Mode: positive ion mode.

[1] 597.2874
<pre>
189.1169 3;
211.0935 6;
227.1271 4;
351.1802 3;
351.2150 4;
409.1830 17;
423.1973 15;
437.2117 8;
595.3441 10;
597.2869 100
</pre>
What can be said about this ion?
Ion formula probably C28H46NaO12+. It comes off at 328 s.
Fragment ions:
211.0935 C9H16NaO4+
227.1271 C12H19O4+
351.1802 C19H27O6+
423.1973 C20H32NaO8+
437.2117 C21H34NaO8+
597.2869 C28H46NaO12+ precursor

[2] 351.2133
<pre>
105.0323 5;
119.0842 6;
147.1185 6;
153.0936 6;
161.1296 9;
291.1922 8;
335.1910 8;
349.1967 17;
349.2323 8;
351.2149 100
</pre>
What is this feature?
Ion formula probably C18H32NaO5+. A better scan would help confirm this. It comes off at 331 s.

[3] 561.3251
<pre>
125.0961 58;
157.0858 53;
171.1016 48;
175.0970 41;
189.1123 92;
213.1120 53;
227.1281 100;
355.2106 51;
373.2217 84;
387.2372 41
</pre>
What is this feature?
Ion formula probably C28H49O11+. It comes off at 332 s.
Fragment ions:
125.0961 C8H13O+
157.0858 C8H13O3+
171.1016 C9H15O3+
175.0970 C8H15O4+
189.1123 C9H17O4+
213.1120 C11H17O4+
227.1281 C12H19O4+
355.2106 C19H31O6+
373.2217 C19H33O7+
387.2372 C20H35O7+

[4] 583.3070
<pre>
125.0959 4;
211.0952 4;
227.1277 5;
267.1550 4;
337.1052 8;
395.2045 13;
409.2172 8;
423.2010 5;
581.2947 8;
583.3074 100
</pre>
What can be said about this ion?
C28H48NaO11+; most likely C28H48O11 as [M+Na]+. No structure assigned. It comes off at 332 s.
Fragment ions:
125.0959 C8H13O+
227.1277 C12H19O4+
267.1550 C13H24NaO4+
409.2172 C20H34NaO7+
423.2010 C20H32NaO8+
583.3074 C28H48NaO11+ precursor

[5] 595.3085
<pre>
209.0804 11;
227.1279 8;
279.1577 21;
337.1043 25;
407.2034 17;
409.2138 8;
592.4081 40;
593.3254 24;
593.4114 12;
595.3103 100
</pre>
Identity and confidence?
Not annotated. It comes off at 335 s.

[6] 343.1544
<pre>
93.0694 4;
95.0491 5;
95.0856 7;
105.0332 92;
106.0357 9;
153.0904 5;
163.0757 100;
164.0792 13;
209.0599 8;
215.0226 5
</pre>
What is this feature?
Tentatively Di(propylene glycol) dibenzoate, CC(COCC(C)OC(=O)c1ccccc1)OC(=O)c1ccccc1 (C20H22O5, [M+H]+). Likely class: Benzene and substituted derivatives. It comes off at 336 s.
Fragment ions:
93.0694 C7H9+
95.0491 C6H7O+
95.0856 C7H11+
105.0332 C7H5O+
153.0904 C9H13O2+
163.0757 C10H11O2+
209.0599 C14H9O2+
Ranked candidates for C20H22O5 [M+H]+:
Di(propylene glycol) dibenzoate, CC(COCC(C)OC(=O)c1ccccc1)OC(=O)c1ccccc1 (0.58)
2-(2-benzoyloxypropoxy)propyl benzoate, CC(COC(=O)c1ccccc1)OCC(C)OC(=O)c1ccccc1 (0.11)
3-(3-benzoyloxypropoxy)propyl benzoate, O=C(OCCCOCCCOC(=O)c1ccccc1)c1ccccc1 (0.10)
2-(1-benzoyloxypropan-2-yloxy)propyl benzoate, CC(COC(=O)c1ccccc1)OC(C)COC(=O)c1ccccc1 (0.09)
none of these (0.12)

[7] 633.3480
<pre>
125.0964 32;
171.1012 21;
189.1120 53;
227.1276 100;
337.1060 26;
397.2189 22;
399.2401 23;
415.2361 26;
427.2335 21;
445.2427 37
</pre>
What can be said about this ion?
Ion formula probably C31H53O13+. It comes off at 336 s.
Fragment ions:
125.0964 C8H13O+
171.1012 C9H15O3+
189.1120 C9H17O4+
227.1276 C12H19O4+
337.1060 C20H17O5+
399.2401 C21H35O7+
427.2335 C22H35O8+
445.2427 C22H37O9+

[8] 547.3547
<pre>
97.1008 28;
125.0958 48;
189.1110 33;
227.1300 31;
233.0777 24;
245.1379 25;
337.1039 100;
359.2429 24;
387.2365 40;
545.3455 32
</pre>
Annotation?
Low-mass fragments fit 97.1008 C7H13+. It comes off at 338 s.

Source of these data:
Source: Homo sapiens
Instrument: maXis
Preparation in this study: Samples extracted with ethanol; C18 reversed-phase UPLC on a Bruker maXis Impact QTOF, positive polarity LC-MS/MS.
Clinical group: healthy late preterm infant
Method: C18 RP-UPLC maXis Impact positive mode
Material: oral cavity swab
